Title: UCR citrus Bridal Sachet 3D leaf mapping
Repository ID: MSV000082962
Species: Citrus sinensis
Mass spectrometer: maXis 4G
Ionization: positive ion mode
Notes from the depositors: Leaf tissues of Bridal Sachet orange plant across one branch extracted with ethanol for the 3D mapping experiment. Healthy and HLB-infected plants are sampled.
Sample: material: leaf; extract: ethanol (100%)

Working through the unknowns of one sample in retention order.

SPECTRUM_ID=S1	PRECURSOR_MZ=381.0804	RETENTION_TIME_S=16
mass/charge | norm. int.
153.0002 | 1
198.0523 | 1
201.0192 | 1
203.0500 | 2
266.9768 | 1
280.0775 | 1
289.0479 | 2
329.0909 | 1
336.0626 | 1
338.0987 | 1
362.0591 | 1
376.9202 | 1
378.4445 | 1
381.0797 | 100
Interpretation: Tentative composition C12H22KO11+. This ion alone may not settle the call.

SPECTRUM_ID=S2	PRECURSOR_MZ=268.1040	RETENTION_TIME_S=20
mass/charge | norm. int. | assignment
119.0274 | 8 | 
136.0607 | 100 | C5H6N5+
137.0683 | 13 | 
152.1078 | 6 | 
157.9901 | 6 | 
268.1033 | 55 | C10H14N5O4+ precursor
Interpretation: Likely formula C10H13N5O4 ([M+H]+, ion C10H14N5O4+). Class: Purine nucleosides.
Ranked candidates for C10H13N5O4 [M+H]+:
32% Adenosine, Nc1ncnc2c1ncn2C1OC(CO)C(O)C1O
10% 2-(6-aminopurin-9-yl)-5-methoxyoxolane-3,4-diol, COC1OC(n2cnc3c(N)ncnc32)C(O)C1O
3% 6-(6-aminopurin-9-yl)oxane-2,4,5-triol, Nc1ncnc2c1ncn2C1OC(O)CC(O)C1O
55% none of these

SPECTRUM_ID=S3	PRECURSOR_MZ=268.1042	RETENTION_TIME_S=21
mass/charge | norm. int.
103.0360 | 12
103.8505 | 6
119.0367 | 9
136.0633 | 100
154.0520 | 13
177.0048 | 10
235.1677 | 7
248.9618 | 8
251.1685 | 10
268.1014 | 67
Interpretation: [M+H]+ of C10H13N5O4; a weak lead is Adenosine, Nc1ncnc2c1ncn2C1OC(CO)C(O)C1O or something close to it.
Ranked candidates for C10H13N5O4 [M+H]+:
46% Adenosine, Nc1ncnc2c1ncn2C1OC(CO)C(O)C1O
54% none of these

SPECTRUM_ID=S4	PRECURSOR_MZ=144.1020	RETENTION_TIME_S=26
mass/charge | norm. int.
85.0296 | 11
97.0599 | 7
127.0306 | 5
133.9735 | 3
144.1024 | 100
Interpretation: Composition C7H14NO2+; not identified further.

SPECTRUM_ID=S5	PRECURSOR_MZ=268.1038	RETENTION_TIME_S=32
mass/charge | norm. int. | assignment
86.9772 | 4 | 
111.0118 | 3 | 
136.0609 | 100 | C5H6N5+
137.0644 | 19 | 
176.0204 | 3 | 
179.0394 | 4 | 
192.9404 | 4 | 
196.9825 | 4 | 
210.0055 | 5 | 
212.9509 | 2 | 
213.0117 | 3 | 
218.9527 | 3 | 
234.9728 | 5 | 
239.0127 | 4 | 
244.9464 | 3 | 
246.9444 | 5 | 
250.0268 | 3 | 
258.2598 | 4 | 
261.0035 | 3 | 
262.9957 | 5 | 
264.9374 | 4 | 
268.1058 | 75 | C10H14N5O4+ precursor
Interpretation: Likely formula C10H13N5O4 ([M+H]+, ion C10H14N5O4+). Class: Purine nucleosides.
Ranked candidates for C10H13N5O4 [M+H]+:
23% Adenosine, Nc1ncnc2c1ncn2C1OC(CO)C(O)C1O
8% 2-(6-aminopurin-9-yl)-5-methoxyoxolane-3,4-diol, COC1OC(n2cnc3c(N)ncnc32)C(O)C1O
69% none of these

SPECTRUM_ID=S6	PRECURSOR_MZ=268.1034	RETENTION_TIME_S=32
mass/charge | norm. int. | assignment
97.0285 | 4 | C5H5O2+
119.0320 | 4 | 
131.9941 | 6 | 
136.0622 | 100 | C5H6N5+
136.0918 | 6 | 
137.0647 | 15 | 
200.1771 | 3 | 
213.0112 | 3 | 
213.9695 | 3 | 
215.8929 | 2 | 
215.9886 | 4 | 
227.9735 | 5 | 
246.9775 | 12 | 
268.1053 | 96 | C10H14N5O4+ precursor
Interpretation: Likely formula C10H13N5O4 ([M+H]+, ion C10H14N5O4+). This scan alone may not settle the call.
Ranked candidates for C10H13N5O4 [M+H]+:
27% Adenosine, Nc1ncnc2c1ncn2C1OC(CO)C(O)C1O
73% none of these

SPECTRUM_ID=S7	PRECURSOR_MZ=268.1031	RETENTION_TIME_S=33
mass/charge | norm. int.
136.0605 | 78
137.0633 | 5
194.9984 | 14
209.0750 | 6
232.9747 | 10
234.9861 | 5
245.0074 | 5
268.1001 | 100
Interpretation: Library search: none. Ranked ion formulas (unconfirmed): C9H18NO8+ (score 0.15, explains 50%). Neutral losses: C5H8O4 to 136.0605.

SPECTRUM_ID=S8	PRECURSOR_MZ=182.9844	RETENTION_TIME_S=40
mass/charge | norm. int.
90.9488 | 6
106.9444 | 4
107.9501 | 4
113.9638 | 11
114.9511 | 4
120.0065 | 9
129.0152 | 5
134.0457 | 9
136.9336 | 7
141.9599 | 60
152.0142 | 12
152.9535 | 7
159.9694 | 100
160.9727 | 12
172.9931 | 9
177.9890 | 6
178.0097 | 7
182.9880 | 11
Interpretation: Likely inorganic or metal-containing ion.
